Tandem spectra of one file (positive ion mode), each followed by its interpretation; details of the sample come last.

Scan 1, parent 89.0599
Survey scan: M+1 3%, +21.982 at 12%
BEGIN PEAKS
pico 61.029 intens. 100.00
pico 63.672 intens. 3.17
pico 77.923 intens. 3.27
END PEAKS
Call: C4H9O2+; most likely C4H8O2 as [M+H]+. No structure assigned. A better scan would help confirm this. RT 2.0 min. Energy setting: 35.
Peak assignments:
61.029: C2H5O2+ loss of C2H4
Chance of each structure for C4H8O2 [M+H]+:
Ethyl acetate, CCOC(C)=O, p=0.48
Isopropyl formate, CC(C)OC=O, p=0.07
not listed, p=0.45

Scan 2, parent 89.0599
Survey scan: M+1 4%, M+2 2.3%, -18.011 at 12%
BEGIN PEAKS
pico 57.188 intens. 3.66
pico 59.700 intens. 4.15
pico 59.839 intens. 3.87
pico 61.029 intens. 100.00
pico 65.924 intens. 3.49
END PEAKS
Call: [M+H]+ of C4H8O2; a weak lead is Ethyl acetate, CCOC(C)=O or something close to it. RT 1.9 min. Energy setting: 35.
Peak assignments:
61.029: C2H5O2+ loss of C2H4
Chance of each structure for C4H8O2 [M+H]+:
Ethyl acetate, CCOC(C)=O, p=0.48
not listed, p=0.52

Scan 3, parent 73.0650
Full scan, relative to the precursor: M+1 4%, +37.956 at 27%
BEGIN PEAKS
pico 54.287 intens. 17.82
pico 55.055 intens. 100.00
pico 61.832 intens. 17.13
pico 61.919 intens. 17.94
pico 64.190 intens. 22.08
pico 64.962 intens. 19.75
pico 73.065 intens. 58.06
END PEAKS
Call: Ion formula C4H9O+; adduct and structure open. RT 1.9 min. Energy setting: 35.
Peak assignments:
55.055: C4H7+ loss of H2O
73.065: C4H9O+ precursor
Chance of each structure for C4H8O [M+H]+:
2-methylpropanal, CC(C)C=O, p=0.35
Butanone, CCC(C)=O, p=0.12
Butanal, CCCC=O, p=0.07
not listed, p=0.46

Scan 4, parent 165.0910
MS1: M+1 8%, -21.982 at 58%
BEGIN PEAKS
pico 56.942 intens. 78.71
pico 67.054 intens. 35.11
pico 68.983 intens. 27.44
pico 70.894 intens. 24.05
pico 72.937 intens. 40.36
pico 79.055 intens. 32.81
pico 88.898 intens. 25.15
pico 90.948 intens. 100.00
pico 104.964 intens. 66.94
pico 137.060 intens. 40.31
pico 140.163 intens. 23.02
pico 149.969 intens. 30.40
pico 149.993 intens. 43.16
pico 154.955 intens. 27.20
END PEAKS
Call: Tentative composition C10H13O2+. Much of the strong signal is not assigned to this ion. RT 1.9 min. Energy setting: 35.

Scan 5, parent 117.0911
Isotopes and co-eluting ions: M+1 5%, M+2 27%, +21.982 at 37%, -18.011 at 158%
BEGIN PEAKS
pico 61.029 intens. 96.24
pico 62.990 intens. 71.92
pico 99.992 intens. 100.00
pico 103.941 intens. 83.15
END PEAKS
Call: C6H13O2+; most likely C6H12O2 as [M+H]+. No structure assigned. Much of the strong signal is not assigned to this ion. RT 2.0 min. Energy setting: 35.

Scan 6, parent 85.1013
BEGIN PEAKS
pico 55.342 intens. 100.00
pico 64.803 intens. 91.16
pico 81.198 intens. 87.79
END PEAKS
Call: Tentative composition C6H13+. A better scan would help confirm this. Much of the strong signal is not assigned to this ion. The spectrum may be mixed. RT 2.0 min. Energy setting: 35.

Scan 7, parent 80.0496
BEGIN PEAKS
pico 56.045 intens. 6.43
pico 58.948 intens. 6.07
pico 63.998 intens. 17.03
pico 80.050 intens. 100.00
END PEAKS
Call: Tentative composition C5H6N+. Possibly formed in the source. RT 2.0 min. Energy setting: 35.

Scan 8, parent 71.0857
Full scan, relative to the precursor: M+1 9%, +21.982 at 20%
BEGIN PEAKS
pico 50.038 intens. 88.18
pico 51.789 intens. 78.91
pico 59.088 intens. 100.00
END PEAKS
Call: Ion formula C5H11+; adduct and structure open. Possibly formed in the source. Much of the strong signal is not assigned to this ion. RT 2.0 min. Energy setting: 35.

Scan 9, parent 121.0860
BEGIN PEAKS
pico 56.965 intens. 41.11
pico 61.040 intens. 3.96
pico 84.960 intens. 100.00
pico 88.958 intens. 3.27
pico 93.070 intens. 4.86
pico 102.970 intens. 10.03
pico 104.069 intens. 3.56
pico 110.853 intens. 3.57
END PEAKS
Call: Tentative composition C5H13O3+. Another ion of the same compound would help confirm this. Much of the strong signal is not assigned to this ion. The spectrum may be mixed. RT 2.0 min. Energy setting: 35.

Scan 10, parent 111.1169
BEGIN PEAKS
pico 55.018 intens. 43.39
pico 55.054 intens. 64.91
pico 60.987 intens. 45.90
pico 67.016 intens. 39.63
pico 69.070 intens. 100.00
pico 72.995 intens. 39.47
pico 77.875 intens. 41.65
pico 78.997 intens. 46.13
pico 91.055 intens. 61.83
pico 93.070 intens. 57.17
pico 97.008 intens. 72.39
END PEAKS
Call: Ion formula C8H15+; adduct and structure open. Much of the strong signal is not assigned to this ion. The spectrum may be mixed. RT 1.9 min. Energy setting: 35.

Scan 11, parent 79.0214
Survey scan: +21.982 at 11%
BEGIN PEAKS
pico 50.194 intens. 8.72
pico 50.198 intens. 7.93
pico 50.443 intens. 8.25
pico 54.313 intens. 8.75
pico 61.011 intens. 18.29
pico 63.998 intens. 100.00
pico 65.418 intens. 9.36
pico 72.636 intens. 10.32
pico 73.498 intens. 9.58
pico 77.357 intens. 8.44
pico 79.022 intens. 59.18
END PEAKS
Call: Best structure, with high confidence: Dimethyl sulfoxide, C[S+](C)[O-] (C2H6OS, [M+H]+). RT 1.9 min. Energy setting: 35.
Peak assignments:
61.011: C2H5S+ loss of H2O
79.022: C2H7OS+ precursor
Chance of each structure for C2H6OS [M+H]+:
Dimethyl sulfoxide, C[S+](C)[O-], p=0.90
not listed, p=0.10

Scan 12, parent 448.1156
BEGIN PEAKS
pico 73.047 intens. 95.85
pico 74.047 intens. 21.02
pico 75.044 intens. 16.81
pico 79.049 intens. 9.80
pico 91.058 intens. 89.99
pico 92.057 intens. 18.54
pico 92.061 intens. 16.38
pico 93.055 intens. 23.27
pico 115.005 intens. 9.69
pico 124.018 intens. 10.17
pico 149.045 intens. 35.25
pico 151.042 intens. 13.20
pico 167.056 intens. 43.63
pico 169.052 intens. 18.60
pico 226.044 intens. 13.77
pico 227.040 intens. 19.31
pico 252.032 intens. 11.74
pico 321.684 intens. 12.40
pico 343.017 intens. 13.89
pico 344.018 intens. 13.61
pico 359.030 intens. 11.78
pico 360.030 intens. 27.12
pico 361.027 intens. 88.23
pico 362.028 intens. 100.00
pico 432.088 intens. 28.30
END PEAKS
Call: Reads as metal adduct ion. RT 1.9 min. Energy setting: 35.

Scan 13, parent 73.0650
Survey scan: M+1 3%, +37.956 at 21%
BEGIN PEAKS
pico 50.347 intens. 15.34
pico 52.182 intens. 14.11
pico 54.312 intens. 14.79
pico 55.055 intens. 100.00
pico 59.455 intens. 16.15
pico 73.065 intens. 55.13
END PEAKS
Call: Ion formula C4H9O+; adduct and structure open. A better scan would help confirm this. RT 2.0 min. Energy setting: 35.
Peak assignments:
55.055: C4H7+ loss of H2O
73.065: C4H9O+ precursor
Chance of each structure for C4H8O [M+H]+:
2-methylpropanal, CC(C)C=O, p=0.13
Butanone, CCC(C)=O, p=0.07
Butanal, CCCC=O, p=0.04
not listed, p=0.76

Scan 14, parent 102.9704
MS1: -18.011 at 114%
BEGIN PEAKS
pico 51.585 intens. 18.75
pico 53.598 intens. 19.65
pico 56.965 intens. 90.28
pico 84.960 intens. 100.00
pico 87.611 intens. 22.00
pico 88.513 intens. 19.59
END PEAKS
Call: Reads as inorganic or metal-containing ion. RT 1.9 min. Energy setting: 35.

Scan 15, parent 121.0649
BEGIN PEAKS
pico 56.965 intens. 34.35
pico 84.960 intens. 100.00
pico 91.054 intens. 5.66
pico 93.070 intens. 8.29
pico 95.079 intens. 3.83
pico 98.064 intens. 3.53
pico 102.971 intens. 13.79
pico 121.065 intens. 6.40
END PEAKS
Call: Tentative composition C8H9O+. The call may need more than this one scan. Much of the strong signal is not assigned to this ion. The spectrum may be mixed. RT 1.9 min. Energy setting: 35.

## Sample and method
Source: Vibrio cholerae
Instrument: Thermo Fusion Orbitrap
Method: rp pos
Strain: N16961 background
Material: bacterial cells
Sample: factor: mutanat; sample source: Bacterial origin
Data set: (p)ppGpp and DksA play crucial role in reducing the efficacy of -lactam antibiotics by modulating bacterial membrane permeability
